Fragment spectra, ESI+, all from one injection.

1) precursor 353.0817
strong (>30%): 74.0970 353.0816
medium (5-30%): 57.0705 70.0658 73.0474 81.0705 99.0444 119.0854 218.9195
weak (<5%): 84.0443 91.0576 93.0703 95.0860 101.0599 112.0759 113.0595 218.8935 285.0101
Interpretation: Low-mass fragments fit 112.0759 C6H10NO+, 101.0599 C5H9O2+, 99.0444 C5H7O2+, 95.0860 C7H11+, 93.0703 C7H9+, 84.0443 C4H6NO+, 81.0705 C6H9+, 74.0970 C4H12N+. Elutes at 5.3 min.

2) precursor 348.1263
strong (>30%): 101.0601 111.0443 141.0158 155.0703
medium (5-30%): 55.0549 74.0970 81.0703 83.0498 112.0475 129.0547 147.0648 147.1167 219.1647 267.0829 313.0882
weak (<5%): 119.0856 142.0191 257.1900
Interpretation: Candidate ion formulas, none certain: C12H23NNaO9+ (score 0.42, explains 67%). Low-mass fragments fit 155.0703 C8H11O3+, 129.0547 C6H9O3+, 111.0443 C6H7O2+, 101.0601 C5H9O2+, 83.0498 C5H7O+, 81.0703 C6H9+, 74.0970 C4H12N+. Elutes at 5.3 min.

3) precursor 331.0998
strong (>30%): 83.0497 [C5H7O+] 101.0601 [C5H9O2+] 111.0444 [C6H7O2+] 141.0158 [C4H6NaO4+]
medium (5-30%): 55.0549 [C4H7+] 74.0970 129.0549 [C6H9O3+] 155.0703 [C8H11O3+]
weak (<5%): 81.0702 112.0473 113.0211 142.0194 147.0648 156.0737 173.0799 221.1967 221.2184 267.0829
Interpretation: Tentative composition C12H20NaO9+. Another ion of the same compound would help confirm this. Confidence 0.79. Elutes at 5.3 min.

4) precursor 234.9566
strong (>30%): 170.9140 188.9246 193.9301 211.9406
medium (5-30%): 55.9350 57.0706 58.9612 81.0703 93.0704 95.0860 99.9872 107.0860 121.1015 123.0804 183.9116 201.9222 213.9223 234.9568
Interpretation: Likely iron adduct ion: FeC5H8N2O3Cl+. Confidence 0.69. Elutes at 5.3 min.

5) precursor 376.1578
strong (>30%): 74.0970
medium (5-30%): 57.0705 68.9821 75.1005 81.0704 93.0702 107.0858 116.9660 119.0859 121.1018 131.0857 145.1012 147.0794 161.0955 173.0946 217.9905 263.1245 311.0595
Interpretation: Low-mass fragments fit 145.1012 C11H13+, 131.0857 C10H11+, 121.1018 C9H13+, 119.0859 C9H11+, 107.0858 C8H11+, 93.0702 C7H9+, 81.0704 C6H9+, 74.0970 C4H12N+, 57.0705 C4H9+. Elutes at 5.3 min.

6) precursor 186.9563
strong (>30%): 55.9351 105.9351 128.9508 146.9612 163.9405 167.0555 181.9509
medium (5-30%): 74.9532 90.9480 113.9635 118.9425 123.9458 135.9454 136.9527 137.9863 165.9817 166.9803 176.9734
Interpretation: Likely inorganic or metal-containing ion. Confidence 0.80. Elutes at 5.3 min.

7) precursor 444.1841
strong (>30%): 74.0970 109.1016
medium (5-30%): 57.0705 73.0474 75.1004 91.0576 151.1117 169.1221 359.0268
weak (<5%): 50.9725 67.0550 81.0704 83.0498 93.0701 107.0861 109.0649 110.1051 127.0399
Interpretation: Low-mass fragments fit 109.1016 C8H13+, 74.0970 C4H12N+, 57.0705 C4H9+. Elutes at 5.3 min.

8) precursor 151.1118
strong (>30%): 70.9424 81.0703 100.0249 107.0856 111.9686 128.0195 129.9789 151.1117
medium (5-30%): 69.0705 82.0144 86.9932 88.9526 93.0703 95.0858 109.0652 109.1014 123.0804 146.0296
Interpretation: The ion is C10H15O+. Much of the strong signal is not assigned to this ion. Elutes at 5.3 min.

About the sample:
Source given for the study: environmental samples
Mass spectrometer: Q Exactive HF
Preparation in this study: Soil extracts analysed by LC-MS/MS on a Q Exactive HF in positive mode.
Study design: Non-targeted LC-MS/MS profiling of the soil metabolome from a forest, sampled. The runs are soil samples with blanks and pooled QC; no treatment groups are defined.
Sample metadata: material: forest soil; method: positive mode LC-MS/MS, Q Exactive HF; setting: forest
Dataset: Tuebingen Forest Soil Meta-Metabolome
